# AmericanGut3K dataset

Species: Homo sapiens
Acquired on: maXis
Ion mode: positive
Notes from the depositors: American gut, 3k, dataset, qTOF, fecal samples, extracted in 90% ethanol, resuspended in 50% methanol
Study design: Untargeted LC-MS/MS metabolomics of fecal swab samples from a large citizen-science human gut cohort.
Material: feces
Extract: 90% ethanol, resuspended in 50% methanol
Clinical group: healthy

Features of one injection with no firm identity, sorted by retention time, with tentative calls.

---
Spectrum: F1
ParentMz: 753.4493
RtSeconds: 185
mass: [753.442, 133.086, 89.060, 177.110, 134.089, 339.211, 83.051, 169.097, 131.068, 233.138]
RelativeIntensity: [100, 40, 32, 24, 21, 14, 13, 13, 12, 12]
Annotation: Fragments with one fitting formula: 89.060 C4H9O2+.

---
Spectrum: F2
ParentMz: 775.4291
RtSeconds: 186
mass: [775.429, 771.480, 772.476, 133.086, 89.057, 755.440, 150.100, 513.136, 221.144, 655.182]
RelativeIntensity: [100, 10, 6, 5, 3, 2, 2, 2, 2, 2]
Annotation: Fragments with one fitting formula: 133.086 C6H13O3+.

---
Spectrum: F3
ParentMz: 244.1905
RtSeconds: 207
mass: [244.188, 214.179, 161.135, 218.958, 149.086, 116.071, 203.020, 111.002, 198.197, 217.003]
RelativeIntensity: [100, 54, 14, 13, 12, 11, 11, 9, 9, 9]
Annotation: Ranked ion formulas (unconfirmed): C13H26NO3+ (34% of fragment height). Losses from the precursor: CH2O to 214.179. Fragments with one fitting formula: 116.071 C5H10NO2+.

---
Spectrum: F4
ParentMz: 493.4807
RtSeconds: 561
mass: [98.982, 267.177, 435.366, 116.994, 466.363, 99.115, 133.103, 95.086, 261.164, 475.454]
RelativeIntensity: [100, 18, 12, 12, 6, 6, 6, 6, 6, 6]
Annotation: Best ion formula, uncertain: C32H62NO2+. What was isolated is the M+1 isotope of that ion.
